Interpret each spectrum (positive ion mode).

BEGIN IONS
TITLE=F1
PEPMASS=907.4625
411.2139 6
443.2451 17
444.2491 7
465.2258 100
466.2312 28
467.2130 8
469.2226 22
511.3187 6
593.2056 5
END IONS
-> Tentative composition C52H68NaO12+. This ion alone may not settle the call. RT = 262 s.
Peaks:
443.2451: C19H39O11+
465.2258: C28H33O6+
469.2226: C18H38NaO12+
511.3187: C35H43O3+

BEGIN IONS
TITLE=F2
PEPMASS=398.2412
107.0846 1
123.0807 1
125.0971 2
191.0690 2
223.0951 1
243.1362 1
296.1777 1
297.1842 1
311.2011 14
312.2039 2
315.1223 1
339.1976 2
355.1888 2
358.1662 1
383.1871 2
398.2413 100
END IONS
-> Ion formula C21H33N3NaO3+; adduct and structure open. This ion alone may not settle the call. RT = 266 s

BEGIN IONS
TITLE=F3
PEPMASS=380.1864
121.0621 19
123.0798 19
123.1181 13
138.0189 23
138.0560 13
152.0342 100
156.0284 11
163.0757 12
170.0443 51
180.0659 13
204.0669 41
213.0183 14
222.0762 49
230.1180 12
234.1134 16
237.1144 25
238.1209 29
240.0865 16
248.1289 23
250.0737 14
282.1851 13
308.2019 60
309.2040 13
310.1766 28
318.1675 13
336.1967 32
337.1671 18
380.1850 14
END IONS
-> Tentative composition C23H26NO4+. A better scan would help confirm this. RT = 271 s.
Peaks:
123.0798: C8H11O+
138.0189: C6H4NO3+
152.0342: C7H6NO3+
156.0284: C6H6NO4+
163.0757: C10H11O2+
170.0443: C7H8NO4+
222.0762: C11H12NO4+
237.1144: C16H15NO+•
238.1209: C16H16NO+
282.1851: C19H24NO+ loss of C4H2O3
337.1671: C21H23NO3+•
380.1850: C23H26NO4+ precursor
Ranked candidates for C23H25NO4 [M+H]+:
13% CC12CCC(O)C(C)(C(=O)O)C1(O)CCc1cc3[nH]c4ccccc4c3cc12
9% Xiamycin C, CC12CCC(O)C(C)(C(=O)O)C1CC(O)c1cc3[nH]c4ccccc4c3cc12
7% Oridamycin B, CC12CCC(O)C(CO)(C(=O)O)C1CCc1cc3[nH]c4ccccc4c3cc12
3% Oxiamycin, CC12CCC(O)C(C)(C(=O)O)C1CCc1cc3[nH]c4ccccc4c3cc1O2
68% not listed

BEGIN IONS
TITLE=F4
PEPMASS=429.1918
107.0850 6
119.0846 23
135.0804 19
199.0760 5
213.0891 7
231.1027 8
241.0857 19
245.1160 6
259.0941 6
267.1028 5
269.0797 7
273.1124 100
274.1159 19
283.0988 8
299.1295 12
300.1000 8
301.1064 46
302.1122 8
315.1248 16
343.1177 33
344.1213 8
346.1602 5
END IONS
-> By mass alone: 135.0804 C9H11O+, 119.0846 C9H11+, 107.0850 C8H11+. RT = 272 s

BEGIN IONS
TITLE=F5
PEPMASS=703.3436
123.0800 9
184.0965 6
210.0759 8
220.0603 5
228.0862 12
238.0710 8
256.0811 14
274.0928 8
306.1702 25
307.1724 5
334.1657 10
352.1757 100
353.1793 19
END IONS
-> C36H51N2O12+; most likely C18H25NO6 as [2M+H]+. No structure assigned. This ion alone may not settle the call. RT = 274 s.
Peaks:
123.0800: C8H11O+
184.0965: C9H14NO3+
210.0759: C10H12NO4+
220.0603: C11H10NO4+
228.0862: C10H14NO5+
238.0710: C11H12NO5+
256.0811: C11H14NO6+
306.1702: C17H24NO4+
352.1757: C18H26NO6+

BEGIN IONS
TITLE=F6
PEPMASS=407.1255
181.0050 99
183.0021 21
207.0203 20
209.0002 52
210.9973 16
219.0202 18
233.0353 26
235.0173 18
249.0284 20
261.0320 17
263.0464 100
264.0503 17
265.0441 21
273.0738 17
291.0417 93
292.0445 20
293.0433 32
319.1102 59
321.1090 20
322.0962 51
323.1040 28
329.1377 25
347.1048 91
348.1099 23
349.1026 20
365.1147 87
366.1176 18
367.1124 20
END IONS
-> Neutral losses: C2H2O to 365.1147. RT = 276 s

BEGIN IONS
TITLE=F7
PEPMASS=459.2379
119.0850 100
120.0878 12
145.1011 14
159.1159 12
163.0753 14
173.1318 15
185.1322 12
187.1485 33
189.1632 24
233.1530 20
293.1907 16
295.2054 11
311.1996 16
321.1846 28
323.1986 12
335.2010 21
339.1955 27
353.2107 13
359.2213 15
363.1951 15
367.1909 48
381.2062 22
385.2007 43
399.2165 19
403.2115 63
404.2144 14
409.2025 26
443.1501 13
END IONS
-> C26H35O7+; most likely C26H34O7 as [M+H]+. No structure assigned. RT = 277 s.
Peaks:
119.0850: C9H11+
145.1011: C11H13+
159.1159: C12H15+
163.0753: C10H11O2+
173.1318: C13H17+
185.1322: C14H17+
189.1632: C14H21+
233.1530: C15H21O2+
295.2054: C21H27O+
311.1996: C21H27O2+
321.1846: C22H25O2+
323.1986: C22H27O2+
339.1955: C22H27O3+
353.2107: C23H29O3+
359.2213: C22H31O4+
363.1951: C24H27O3+ loss of C2H8O4
381.2062: C24H29O4+ loss of C2H6O3
385.2007: C23H29O5+ loss of C3H6O2
399.2165: C24H31O5+ loss of C2H4O2
403.2115: C23H31O6+ loss of C3H4O

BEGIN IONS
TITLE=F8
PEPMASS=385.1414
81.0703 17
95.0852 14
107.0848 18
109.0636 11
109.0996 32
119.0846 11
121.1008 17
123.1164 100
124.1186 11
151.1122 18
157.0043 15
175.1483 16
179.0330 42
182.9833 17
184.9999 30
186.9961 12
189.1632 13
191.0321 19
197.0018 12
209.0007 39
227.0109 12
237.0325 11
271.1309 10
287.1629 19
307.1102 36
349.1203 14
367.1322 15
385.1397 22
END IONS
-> Neutral losses: H3PO4 to 287.1629. By mass alone: 123.1164 C9H15+, 121.1008 C9H13+, 119.0846 C9H11+, 107.0848 C8H11+, 95.0852 C7H11+, 81.0703 C6H9+. RT = 279 s

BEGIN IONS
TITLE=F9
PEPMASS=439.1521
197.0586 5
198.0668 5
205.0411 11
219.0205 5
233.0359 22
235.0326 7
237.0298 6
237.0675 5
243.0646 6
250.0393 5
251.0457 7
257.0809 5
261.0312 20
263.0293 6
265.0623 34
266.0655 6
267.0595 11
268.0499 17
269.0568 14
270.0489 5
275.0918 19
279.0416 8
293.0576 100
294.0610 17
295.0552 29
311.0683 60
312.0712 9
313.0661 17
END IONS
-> Tentative composition C26H24NaO5+. This ion alone may not settle the call. RT = 280 s.
Peaks:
197.0586: C13H9O2+
243.0646: C14H11O4+
257.0809: C15H13O4+
263.0293: C14H8NaO4+
265.0623: C18H10NaO+
269.0568: C17H10NaO2+
295.0552: C15H12NaO5+
311.0683: C21H11O3+

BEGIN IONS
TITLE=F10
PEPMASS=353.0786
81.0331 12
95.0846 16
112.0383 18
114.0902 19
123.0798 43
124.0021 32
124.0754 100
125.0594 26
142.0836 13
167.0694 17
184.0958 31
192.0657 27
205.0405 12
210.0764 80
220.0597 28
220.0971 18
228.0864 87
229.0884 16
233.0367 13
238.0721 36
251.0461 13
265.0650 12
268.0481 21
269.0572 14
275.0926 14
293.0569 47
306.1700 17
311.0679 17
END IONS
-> Neutral losses: C2H2O to 311.0679, C2H4O2 to 293.0569. By mass alone: 125.0594 C7H9O2+, 124.0754 C7H10NO+, 123.0798 C8H11O+, 112.0383 C5H6NO2+, 95.0846 C7H11+, 81.0331 C5H5O+. RT = 281 s

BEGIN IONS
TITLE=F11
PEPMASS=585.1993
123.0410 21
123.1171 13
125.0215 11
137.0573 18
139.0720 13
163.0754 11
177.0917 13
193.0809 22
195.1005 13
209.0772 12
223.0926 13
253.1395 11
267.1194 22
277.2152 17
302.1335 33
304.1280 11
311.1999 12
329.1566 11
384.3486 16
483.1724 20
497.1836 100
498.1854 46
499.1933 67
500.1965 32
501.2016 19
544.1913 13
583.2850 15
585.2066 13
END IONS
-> By mass alone: 123.1171 C9H15+. RT = 282 s

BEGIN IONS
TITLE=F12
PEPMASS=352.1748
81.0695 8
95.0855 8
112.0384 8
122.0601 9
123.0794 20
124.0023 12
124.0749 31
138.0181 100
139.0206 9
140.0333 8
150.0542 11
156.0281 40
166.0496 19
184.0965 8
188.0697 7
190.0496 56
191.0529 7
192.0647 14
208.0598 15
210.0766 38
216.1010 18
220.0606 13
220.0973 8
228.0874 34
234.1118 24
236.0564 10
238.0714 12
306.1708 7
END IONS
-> Tentative composition C18H26NO6+. RT = 285 s.
Peaks:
81.0695: C6H9+
95.0855: C7H11+
112.0384: C5H6NO2+
122.0601: C7H8NO+
123.0794: C8H11O+
124.0749: C7H10NO+
138.0181: C6H4NO3+
140.0333: C6H6NO3+
150.0542: C8H8NO2+
156.0281: C6H6NO4+
166.0496: C8H8NO3+
184.0965: C9H14NO3+
188.0697: C11H10NO2+
190.0496: C10H8NO3+
192.0647: C10H10NO3+
208.0598: C10H10NO4+
216.1010: C13H14NO2+
234.1118: C13H16NO3+
Ranked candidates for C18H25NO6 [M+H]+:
29% Retrorsine, CC=C1CC(C)C(O)(CO)C(=O)OCC2=CCN3CCC(OC1=O)C23
71% not listed

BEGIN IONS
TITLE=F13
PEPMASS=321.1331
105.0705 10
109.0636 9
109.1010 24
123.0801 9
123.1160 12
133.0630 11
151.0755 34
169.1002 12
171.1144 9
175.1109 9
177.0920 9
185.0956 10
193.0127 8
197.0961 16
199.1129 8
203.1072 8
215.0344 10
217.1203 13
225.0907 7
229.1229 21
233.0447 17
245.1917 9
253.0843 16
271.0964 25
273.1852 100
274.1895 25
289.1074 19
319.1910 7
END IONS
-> C17H21O6+; most likely C17H20O6 as [M+H]+. No structure assigned. RT = 285 s

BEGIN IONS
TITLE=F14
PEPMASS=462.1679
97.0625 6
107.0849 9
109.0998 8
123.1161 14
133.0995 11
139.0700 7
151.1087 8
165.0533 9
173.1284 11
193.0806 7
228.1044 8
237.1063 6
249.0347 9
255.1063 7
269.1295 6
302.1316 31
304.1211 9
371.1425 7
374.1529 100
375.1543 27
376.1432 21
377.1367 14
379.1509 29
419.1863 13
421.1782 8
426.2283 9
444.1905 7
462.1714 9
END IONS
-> By mass alone: 123.1161 C9H15+, 107.0849 C8H11+. RT = 285 s

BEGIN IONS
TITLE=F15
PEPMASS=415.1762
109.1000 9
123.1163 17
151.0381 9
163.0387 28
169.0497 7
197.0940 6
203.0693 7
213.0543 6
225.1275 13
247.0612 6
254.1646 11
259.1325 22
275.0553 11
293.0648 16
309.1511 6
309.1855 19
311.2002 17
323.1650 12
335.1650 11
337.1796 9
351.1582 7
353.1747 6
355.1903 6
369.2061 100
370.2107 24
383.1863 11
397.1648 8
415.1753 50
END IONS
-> By mass alone: 123.1163 C9H15+, 109.1000 C8H13+. RT = 286 s

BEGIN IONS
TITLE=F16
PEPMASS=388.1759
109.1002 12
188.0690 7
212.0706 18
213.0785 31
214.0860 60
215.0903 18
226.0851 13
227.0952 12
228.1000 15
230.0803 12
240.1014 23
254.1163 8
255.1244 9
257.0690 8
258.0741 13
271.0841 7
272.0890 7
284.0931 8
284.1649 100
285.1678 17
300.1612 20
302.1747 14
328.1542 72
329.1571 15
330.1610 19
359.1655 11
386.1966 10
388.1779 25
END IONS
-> Tentative composition C21H26NO6+. RT = 287 s.
Peaks:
109.1002: C8H13+
188.0690: C11H10NO2+
212.0706: C13H10NO2+
213.0785: C13H11NO2+•
214.0860: C13H12NO2+
226.0851: C14H12NO2+
228.1000: C14H14NO2+
230.0803: C13H12NO3+
240.1014: C15H14NO2+
254.1163: C16H16NO2+
258.0741: C14H12NO4+
302.1747: C18H24NO3+ loss of C3H2O3
328.1542: C19H22NO4+ loss of C2H4O2
388.1779: C21H26NO6+ precursor

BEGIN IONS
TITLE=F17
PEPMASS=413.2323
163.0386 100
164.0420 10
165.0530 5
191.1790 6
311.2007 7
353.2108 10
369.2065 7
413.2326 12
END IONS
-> Tentatively Stachybotrysin B, CC(=O)OC1CCC2(C)C(CCC(C)C23Cc2c(O)cc(CO)c(C=O)c2O3)C1(C)C or a related isomer (C25H34O6, [M+H-H2O]+). RT = 288 s.
Peaks:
163.0386: C9H7O3+
165.0530: C9H9O3+
191.1790: C14H23+
311.2007: C21H27O2+
353.2108: C23H29O3+ loss of C2H4O2
413.2326: C25H33O5+ precursor
Ranked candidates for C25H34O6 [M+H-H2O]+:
6% Stachybotrysin B, CC(=O)OC1CCC2(C)C(CCC(C)C23Cc2c(O)cc(CO)c(C=O)c2O3)C1(C)C
5% Myrothecisin C, CC(=O)OC1CC=C2C(CCC(C)C2(C)Cc2c(O)cc(CO)c(C=O)c2O)C1(C)C
89% not listed

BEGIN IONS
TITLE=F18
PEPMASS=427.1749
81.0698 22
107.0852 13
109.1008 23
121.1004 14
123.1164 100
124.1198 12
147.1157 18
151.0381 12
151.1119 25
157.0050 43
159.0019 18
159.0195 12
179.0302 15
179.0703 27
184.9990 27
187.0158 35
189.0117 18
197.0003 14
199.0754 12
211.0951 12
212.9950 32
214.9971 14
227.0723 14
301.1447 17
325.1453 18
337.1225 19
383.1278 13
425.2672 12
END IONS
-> Tentative composition C24H27O7+. This ion alone may not settle the call. RT = 289 s.
Peaks:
81.0698: C6H9+
107.0852: C8H11+
109.1008: C8H13+
121.1004: C9H13+
123.1164: C9H15+
147.1157: C11H15+
151.0381: C8H7O3+
151.1119: C10H15O+
179.0703: C10H11O3+
199.0754: C13H11O2+
211.0951: C11H15O4+
337.1225: C24H17O2+ loss of H10O5

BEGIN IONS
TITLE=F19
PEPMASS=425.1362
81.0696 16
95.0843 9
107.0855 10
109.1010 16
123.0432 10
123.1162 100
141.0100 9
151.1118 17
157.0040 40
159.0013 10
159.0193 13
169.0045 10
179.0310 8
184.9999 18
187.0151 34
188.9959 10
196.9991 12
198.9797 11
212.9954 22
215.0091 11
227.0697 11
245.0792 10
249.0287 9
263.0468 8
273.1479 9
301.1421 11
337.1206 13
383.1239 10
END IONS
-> Neutral losses: C2H2O to 383.1239. By mass alone: 151.1118 C10H15O+, 123.1162 C9H15+, 109.1010 C8H13+, 107.0855 C8H11+, 81.0696 C6H9+. RT = 290 s

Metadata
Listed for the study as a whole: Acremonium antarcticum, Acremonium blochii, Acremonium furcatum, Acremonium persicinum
MS platform: impact HD
Preparation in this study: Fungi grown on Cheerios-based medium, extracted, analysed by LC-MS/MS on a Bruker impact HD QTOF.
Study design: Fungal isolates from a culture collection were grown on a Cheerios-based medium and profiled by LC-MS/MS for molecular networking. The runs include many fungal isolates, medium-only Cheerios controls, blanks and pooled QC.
Method: LC-MS/MS, Bruker impact HD
Medium: Cheerios-based medium
Project: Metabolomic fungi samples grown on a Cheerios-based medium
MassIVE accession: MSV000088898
